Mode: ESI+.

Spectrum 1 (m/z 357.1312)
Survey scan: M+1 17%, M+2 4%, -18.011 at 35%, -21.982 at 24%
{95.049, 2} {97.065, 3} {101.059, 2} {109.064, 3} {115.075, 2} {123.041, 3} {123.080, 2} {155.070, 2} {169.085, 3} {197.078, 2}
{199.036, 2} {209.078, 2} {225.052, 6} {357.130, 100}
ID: C15H26KO7+; most likely C15H26O7 as [M+K]+. No structure assigned. Another ion of the same compound would help confirm this. Observed at 1.5 min. CE 32.

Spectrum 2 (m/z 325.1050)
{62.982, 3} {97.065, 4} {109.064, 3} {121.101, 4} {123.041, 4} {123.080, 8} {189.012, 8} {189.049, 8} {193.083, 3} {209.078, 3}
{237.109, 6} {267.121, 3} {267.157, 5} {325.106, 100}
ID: The ion is C14H22KO6+. Another ion of the same compound would help confirm this. The spectrum may be mixed. Observed at 1.4 min. CE 32.

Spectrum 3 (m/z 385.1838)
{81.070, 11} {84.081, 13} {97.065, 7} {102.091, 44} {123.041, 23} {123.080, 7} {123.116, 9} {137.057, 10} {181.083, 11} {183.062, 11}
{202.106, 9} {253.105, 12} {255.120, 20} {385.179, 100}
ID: Low-mass fragments fit 84.081 C5H10N+, 81.070 C6H9+. The spectrum may be mixed. Observed at 1.4 min. CE 32.

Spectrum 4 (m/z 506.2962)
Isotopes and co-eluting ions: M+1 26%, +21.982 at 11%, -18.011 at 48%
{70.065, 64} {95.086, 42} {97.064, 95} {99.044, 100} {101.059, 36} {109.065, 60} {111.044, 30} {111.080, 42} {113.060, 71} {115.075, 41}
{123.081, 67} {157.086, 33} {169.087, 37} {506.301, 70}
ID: Candidate ion formulas, none certain: C24H44NO10+, score 0.64. If C24H44NO10+: main product ions: 99.044 C5H7O2+, 97.064 C6H9O+. Observed at 1.2 min. CE 32.

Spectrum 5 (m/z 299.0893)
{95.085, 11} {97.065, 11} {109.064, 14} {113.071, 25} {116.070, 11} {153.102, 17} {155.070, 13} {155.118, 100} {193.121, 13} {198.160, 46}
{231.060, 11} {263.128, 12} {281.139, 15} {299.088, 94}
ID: Tentative composition C12H20KO6+. Another ion of the same compound would help confirm this. The spectrum may be mixed. Observed at 1.4 min. CE 32.

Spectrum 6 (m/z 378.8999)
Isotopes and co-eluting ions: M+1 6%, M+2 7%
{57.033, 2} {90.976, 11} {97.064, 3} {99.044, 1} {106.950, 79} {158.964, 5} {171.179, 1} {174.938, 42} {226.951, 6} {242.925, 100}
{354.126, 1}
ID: Reads as inorganic or metal-containing ion. Observed at 1.3 min. CE 32.

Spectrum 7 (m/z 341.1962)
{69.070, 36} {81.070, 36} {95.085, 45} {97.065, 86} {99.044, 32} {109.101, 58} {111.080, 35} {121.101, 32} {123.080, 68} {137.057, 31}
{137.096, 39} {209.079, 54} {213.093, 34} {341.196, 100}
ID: Tentative composition C18H29O6+. This spectrum alone may not be enough to confirm it. The spectrum may be mixed. Observed at 1.2 min. CE 32.

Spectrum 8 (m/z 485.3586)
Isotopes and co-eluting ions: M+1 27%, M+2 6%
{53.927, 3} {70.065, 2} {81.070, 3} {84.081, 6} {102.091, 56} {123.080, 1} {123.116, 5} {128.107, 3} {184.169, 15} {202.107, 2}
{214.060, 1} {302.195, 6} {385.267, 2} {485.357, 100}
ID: Fragment formulas: 302.195 C15H28NO5+, 184.169 C11H22NO+, 128.107 C7H14NO+, 102.091 C5H12NO+, 84.081 C5H10N+, 81.070 C6H9+. Likely CC1(C)CC(OC(=O)CCC(=O)OC2CC(C)(C)N(CCO)C(C)(C)C2)CC(C)(C)N1CCO (C26H48N2O6, [M+H]+). Class: Piperidines. Observed at 1.2 min. CE 32.
Ranked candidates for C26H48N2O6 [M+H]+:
- CC1(C)CC(OC(=O)CCC(=O)OC2CC(C)(C)N(CCO)C(C)(C)C2)CC(C)(C)N1CCO (71%)
- CCON1C(C)(C)CC(OC(=O)CCC(=O)OC2CC(C)(C)N(OCC)C(C)(C)C2)CC1(C)C (4%)
- something else (25%)

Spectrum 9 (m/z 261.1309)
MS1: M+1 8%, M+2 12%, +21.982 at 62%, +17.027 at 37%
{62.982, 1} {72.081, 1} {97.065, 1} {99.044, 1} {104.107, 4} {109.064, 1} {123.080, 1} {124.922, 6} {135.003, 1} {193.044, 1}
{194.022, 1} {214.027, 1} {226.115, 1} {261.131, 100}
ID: The ion is C10H22NaO6+. Another ion of the same compound would help confirm this. Observed at 1.4 min. CE 32.

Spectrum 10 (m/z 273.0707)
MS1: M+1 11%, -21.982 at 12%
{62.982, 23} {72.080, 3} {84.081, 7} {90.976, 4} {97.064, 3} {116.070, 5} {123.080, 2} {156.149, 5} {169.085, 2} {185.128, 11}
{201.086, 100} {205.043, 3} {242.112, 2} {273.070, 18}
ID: Candidate ion formulas, none certain: C10H13N2O7+, score 0.10. Low-mass fragments fit 84.081 C5H10N+. Observed at 1.3 min. CE 32.

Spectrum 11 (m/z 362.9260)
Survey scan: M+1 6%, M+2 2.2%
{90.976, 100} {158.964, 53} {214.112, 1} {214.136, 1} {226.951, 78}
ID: Reads as inorganic or metal-containing ion. Observed at 1.3 min. CE 32.

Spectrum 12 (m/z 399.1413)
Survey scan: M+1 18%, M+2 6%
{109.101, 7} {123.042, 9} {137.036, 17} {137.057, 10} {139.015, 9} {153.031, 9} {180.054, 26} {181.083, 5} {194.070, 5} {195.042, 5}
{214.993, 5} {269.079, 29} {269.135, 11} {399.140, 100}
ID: C17H28KO8+; most likely C17H28O8 as [M+K]+. No structure assigned. Another ion of the same compound would help confirm this. Observed at 1.3 min. CE 32.

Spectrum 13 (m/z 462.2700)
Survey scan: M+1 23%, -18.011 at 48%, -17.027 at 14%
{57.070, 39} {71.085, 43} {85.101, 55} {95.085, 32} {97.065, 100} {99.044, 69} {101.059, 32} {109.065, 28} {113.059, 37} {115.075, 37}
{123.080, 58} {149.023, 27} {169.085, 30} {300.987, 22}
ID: Candidate ion formulas, none certain: C22H40NO9+, score 0.58. If C22H40NO9+: peaks explained: 99.044 C5H7O2+, 97.065 C6H9O+, 85.101 C6H13+. Observed at 1.2 min. CE 32.

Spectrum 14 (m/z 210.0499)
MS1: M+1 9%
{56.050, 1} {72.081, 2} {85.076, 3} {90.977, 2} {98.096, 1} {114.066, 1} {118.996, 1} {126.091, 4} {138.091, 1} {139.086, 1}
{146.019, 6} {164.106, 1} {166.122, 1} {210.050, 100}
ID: Low-mass fragments fit 85.076 C4H9N2+, 56.050 C3H6N+. Observed at 1.3 min. CE 32.

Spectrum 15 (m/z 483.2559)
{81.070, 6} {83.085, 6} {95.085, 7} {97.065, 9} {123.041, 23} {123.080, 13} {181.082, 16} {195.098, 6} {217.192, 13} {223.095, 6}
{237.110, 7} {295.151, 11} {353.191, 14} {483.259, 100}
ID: Tentative composition C23H40NaO9+. The spectrum may be mixed. Observed at 1.0 min. CE 32.

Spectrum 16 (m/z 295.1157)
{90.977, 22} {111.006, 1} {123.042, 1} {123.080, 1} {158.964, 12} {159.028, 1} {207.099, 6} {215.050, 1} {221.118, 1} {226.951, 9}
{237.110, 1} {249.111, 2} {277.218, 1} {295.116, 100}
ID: Tentative composition C13H20NaO6+. A better scan would help confirm this. The spectrum may be mixed. Observed at 1.4 min. CE 32.

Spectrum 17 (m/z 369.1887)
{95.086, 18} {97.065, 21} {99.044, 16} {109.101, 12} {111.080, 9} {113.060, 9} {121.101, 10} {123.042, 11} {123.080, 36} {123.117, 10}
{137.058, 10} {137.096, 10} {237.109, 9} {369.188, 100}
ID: Tentative composition C17H30NaO7+. This spectrum alone may not be enough to confirm it. The spectrum may be mixed. Observed at 1.0 min. CE 32.

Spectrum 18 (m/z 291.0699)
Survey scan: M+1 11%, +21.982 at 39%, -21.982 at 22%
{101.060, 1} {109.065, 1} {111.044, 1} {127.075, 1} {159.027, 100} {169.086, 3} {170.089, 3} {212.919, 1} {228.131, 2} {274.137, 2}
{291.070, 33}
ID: Likely Inosine, O=c1nc[nH]c2c1ncn2C1OC(CO)C(O)C1O (C10H12N4O5, [M+Na]+). Class: Purine nucleosides. Observed at 1.3 min. CE 32.
Ranked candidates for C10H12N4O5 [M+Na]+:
- Inosine, O=c1nc[nH]c2c1ncn2C1OC(CO)C(O)C1O (73%)
- Allopurinol riboside, OCC1OC(n2ncc3c(O)ncnc32)C(O)C1O (6%)
- something else (21%)

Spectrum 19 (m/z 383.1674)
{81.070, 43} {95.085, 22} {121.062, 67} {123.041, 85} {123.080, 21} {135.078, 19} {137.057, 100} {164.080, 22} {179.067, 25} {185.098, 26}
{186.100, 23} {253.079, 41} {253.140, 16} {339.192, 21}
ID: Tentative composition C17H28NaO8+. Another ion of the same compound would help confirm this. The spectrum may be mixed. Observed at 1.3 min. CE 32.

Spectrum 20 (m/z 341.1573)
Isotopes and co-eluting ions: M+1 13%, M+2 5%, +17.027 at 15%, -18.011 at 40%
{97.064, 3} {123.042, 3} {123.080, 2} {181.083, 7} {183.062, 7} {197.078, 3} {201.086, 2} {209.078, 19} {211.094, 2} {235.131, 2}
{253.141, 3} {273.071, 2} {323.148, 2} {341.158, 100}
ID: Peaks explained: 253.141 C12H22NaO4+, 209.078 C9H14NaO4+, 183.062 C7H12NaO4+, 181.083 C8H14NaO3+, 123.042 C5H8NaO2+, 97.064 C6H9O+. C15H26NaO7+; most likely C15H26O7 as [M+Na]+. No structure assigned. Observed at 1.5 min. CE 32.

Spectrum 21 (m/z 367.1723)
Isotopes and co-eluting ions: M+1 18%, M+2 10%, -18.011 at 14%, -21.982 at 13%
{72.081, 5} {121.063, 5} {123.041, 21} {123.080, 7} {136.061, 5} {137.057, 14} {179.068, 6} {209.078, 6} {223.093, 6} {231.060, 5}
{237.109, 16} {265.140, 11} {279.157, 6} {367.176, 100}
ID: Low-mass fragments fit 72.081 C4H10N+. Observed at 1.3 min. CE 32.

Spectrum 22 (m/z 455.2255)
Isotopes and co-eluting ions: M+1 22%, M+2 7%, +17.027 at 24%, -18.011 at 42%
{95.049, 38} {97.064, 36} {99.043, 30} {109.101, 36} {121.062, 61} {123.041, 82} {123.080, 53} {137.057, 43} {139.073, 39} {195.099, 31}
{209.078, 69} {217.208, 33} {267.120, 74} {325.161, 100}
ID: Candidate ion formulas, none certain: C21H36NaO9+, score 0.23. Low-mass fragments fit 109.101 C8H13+. Observed at 1.2 min. CE 32.

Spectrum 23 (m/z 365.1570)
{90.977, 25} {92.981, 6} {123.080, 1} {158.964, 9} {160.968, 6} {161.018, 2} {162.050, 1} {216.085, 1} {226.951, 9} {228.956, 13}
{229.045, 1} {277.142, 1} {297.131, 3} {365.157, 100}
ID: The ion is C14H30KO8+. Another ion of the same compound would help confirm this. The spectrum may be mixed. Observed at 1.4 min. CE 32.

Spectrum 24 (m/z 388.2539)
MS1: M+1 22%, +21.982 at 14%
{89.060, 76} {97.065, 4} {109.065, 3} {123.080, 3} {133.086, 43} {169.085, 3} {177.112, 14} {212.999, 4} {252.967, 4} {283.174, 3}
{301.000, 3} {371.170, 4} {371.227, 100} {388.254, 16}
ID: Fragments: 371.227 C16H35O9+, 177.112 C8H17O4+, 133.086 C6H13O3+, 89.060 C4H9O2+. Likely Octaethylene glycol, OCCOCCOCCOCCOCCOCCOCCOCCO (C16H34O9, [M+NH4]+). Class: Organooxygen compounds. Observed at 1.4 min. CE 32.
Ranked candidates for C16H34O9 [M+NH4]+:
- Octaethylene glycol, OCCOCCOCCOCCOCCOCCOCCOCCO (89%)
- something else (11%)

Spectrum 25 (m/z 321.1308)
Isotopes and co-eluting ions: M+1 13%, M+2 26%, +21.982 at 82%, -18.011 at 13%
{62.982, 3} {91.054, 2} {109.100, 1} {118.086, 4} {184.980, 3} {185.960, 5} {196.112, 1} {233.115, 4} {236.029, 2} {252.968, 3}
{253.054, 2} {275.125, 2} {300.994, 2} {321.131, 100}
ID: Mass differences fit CH2O2 to 275.125. Low-mass fragments fit 118.086 C5H12NO2+, 109.100 C8H13+, 91.054 C7H7+. Observed at 1.3 min. CE 32.

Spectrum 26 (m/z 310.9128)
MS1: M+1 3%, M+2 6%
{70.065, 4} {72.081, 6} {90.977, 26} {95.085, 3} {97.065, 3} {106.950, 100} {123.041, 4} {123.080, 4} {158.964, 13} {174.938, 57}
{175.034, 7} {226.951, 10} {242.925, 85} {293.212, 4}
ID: Reads as inorganic or metal-containing ion. Observed at 1.3 min. CE 32.

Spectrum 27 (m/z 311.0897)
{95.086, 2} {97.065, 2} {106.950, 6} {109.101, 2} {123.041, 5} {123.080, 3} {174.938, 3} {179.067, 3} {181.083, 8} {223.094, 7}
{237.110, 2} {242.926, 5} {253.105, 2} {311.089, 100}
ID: Low-mass fragments fit 109.101 C8H13+, 95.086 C7H11+. The spectrum may be mixed. Observed at 1.4 min. CE 32.

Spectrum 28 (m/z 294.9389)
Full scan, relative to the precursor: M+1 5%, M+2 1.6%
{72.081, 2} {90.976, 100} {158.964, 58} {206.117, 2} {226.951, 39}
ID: Reads as inorganic or metal-containing ion. Observed at 1.3 min. CE 32.

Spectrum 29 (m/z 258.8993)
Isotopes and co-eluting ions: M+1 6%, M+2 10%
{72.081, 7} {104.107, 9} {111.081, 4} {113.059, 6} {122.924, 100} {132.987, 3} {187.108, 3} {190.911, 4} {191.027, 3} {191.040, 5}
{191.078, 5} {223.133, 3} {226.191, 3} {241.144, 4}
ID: Likely salt cluster ion: C3H3O6Na2K2+. Observed at 1.3 min. CE 32.

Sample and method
Species: Mus musculus
MS platform: Thermo Q Exactive HF hybrid Orbitrap
This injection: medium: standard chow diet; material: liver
Project: Untargeted lipidomics of WT and Cyp2c44(-/-) mice liver.
Repository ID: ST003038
